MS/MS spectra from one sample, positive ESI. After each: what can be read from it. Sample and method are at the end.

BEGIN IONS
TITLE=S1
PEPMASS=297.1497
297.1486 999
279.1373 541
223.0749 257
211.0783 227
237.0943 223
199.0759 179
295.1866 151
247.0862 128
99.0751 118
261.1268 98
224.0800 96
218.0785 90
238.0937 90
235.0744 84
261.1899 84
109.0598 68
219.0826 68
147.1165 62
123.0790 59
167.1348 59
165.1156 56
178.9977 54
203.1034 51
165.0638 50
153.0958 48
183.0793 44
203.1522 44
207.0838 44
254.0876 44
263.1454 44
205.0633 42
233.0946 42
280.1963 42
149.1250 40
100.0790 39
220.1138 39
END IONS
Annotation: Ion formula probably C19H21O3+. tR 3.2 min.

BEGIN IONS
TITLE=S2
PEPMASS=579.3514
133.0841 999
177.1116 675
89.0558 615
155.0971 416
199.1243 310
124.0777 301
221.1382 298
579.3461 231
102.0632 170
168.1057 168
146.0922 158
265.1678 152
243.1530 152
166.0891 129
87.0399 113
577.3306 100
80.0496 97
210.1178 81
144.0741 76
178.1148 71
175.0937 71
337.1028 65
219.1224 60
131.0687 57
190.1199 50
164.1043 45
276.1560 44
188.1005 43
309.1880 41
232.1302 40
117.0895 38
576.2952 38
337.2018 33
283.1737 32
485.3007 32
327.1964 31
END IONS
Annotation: Ion formula probably C32H51O9+. This ion alone may not settle the call. Much of the strong signal is not assigned to this ion. tR 3.2 min.

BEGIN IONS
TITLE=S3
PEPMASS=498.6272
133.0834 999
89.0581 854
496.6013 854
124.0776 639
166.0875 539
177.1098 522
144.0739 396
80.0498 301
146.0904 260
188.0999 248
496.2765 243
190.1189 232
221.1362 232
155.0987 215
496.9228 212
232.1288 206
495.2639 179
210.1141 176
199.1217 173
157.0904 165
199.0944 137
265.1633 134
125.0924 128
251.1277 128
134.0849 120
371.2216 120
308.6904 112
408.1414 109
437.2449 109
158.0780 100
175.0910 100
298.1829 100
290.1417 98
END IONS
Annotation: Low-mass fragments fit 146.0904 C5H12N3O2+, 89.0581 C4H9O2+, 80.0498 C5H6N+. tR 3.1 min.

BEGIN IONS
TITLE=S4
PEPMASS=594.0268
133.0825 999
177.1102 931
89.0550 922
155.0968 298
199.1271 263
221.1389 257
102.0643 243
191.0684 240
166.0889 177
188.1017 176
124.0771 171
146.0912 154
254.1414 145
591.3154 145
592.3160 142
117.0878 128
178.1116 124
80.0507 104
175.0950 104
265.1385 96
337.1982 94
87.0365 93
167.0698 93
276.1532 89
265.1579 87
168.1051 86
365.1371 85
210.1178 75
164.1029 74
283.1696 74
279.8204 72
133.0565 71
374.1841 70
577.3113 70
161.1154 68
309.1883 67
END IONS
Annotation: Low-mass fragments fit 102.0643 C3H8N3O+, 80.0507 C5H6N+. tR 3.2 min.

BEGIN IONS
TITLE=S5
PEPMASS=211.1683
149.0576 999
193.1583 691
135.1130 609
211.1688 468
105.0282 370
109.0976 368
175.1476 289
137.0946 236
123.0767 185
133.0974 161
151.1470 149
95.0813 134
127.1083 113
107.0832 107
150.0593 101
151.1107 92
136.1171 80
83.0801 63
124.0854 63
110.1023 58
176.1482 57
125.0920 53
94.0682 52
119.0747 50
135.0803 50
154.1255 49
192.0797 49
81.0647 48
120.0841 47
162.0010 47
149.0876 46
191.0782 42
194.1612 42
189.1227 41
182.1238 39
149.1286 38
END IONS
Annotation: Ion C13H23O2+, likely [M+H]+ of C13H22O2; structure open. Much of the strong signal is not assigned to this ion. tR 3.1 min.

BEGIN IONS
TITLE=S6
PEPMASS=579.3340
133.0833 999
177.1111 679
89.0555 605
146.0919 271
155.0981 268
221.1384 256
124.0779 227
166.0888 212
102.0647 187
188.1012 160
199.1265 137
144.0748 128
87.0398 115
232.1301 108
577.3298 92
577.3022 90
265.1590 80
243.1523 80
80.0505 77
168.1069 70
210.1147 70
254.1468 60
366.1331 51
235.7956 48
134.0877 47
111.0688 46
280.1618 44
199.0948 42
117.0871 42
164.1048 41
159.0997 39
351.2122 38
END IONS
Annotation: Low-mass fragments fit 144.0748 C5H10N3O2+, 80.0505 C5H6N+. tR 3.2 min.

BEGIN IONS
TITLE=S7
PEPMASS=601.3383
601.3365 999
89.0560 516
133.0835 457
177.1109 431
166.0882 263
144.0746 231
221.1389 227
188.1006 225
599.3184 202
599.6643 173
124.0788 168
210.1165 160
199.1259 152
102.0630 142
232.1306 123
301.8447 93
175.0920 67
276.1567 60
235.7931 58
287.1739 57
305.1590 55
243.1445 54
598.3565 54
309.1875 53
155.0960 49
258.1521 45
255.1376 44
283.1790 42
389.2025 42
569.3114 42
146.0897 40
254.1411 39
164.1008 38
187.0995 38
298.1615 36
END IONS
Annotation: Ion formula probably C32H50NaO9+. This ion alone may not settle the call. tR 3.2 min.

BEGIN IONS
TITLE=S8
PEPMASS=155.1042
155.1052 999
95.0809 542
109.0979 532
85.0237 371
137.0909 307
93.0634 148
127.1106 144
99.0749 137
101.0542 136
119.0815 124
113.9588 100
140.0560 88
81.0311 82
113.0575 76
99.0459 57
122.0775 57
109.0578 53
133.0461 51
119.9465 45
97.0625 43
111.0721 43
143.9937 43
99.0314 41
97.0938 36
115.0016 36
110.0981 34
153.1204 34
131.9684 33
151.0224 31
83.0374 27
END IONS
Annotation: Mass differences fit 2 H2O to 119.0815, C3H6 to 113.0575, CH2O2 to 109.0979. tR 3.1 min.

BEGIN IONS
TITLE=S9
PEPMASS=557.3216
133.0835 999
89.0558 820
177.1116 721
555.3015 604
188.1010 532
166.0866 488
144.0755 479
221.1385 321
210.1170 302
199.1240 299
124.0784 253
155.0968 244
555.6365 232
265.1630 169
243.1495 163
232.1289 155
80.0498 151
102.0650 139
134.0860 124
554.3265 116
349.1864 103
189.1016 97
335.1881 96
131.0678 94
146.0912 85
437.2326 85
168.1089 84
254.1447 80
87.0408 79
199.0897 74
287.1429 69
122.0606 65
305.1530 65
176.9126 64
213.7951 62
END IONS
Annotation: Ion formula probably C28H49N2O7S+. This ion alone may not settle the call. tR 3.1 min.

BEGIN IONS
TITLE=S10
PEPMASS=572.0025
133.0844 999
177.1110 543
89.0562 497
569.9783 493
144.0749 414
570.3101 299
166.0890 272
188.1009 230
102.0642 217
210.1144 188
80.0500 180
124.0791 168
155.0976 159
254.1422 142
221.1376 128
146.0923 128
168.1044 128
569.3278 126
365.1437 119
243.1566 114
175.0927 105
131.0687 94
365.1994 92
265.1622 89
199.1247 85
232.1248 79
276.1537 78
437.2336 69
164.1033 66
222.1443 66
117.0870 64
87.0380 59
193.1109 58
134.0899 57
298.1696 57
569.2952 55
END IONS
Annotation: Low-mass fragments fit 102.0642 C3H8N3O+, 80.0500 C5H6N+. tR 3.2 min.

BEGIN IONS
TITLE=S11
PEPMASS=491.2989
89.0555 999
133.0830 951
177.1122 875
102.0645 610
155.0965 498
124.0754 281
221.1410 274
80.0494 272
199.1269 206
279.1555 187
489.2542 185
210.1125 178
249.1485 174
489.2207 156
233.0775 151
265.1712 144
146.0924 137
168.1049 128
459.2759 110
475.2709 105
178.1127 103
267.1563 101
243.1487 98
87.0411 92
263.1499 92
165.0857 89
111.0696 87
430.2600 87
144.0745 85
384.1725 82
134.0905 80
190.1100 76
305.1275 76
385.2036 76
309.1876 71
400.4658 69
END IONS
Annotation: Low-mass fragments fit 144.0745 C5H10N3O2+, 102.0645 C3H8N3O+, 80.0494 C5H6N+. tR 3.1 min.

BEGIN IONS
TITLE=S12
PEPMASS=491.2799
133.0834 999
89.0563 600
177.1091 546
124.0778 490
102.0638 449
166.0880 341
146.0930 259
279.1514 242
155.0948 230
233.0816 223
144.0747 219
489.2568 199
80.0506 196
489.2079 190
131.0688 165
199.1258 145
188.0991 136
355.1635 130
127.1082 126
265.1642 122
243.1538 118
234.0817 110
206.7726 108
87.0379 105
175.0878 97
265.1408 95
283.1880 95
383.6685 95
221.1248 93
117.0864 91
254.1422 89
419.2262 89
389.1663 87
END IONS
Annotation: Low-mass fragments fit 144.0747 C5H10N3O2+, 80.0506 C5H6N+. tR 3.1 min.

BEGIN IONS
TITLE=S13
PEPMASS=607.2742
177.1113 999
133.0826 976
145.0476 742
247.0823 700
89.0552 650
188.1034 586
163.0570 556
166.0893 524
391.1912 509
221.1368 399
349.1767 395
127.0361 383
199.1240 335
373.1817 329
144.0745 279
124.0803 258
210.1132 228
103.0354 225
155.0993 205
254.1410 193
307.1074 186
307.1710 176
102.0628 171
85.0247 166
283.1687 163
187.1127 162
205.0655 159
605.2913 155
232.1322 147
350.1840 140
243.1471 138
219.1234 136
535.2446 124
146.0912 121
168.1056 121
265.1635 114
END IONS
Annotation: The ion is C31H43O12+. A better scan would help confirm this. tR 3.2 min.

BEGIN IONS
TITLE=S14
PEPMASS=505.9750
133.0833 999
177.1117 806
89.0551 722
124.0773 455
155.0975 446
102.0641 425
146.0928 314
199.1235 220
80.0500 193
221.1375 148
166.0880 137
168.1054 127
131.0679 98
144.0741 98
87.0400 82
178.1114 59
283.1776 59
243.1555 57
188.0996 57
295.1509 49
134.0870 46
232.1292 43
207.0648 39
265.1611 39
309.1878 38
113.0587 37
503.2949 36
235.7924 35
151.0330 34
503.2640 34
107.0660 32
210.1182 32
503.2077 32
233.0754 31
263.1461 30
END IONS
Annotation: Low-mass fragments fit 102.0641 C3H8N3O+, 80.0500 C5H6N+. tR 3.1 min.

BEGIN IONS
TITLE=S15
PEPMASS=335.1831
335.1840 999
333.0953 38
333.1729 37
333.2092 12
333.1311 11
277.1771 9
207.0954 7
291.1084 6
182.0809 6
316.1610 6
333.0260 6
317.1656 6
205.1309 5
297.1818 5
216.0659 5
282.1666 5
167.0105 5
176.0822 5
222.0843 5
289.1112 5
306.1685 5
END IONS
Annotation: Ion formula probably C17H28NaO5+. This ion alone may not settle the call. tR 3.3 min.

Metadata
Species: Homo sapiens
Acquired on: maXis
Study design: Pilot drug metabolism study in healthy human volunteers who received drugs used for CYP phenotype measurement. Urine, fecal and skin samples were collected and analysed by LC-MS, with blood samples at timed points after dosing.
Sample metadata: clinical group: healthy; material: skin
Study: DrugMetabolism
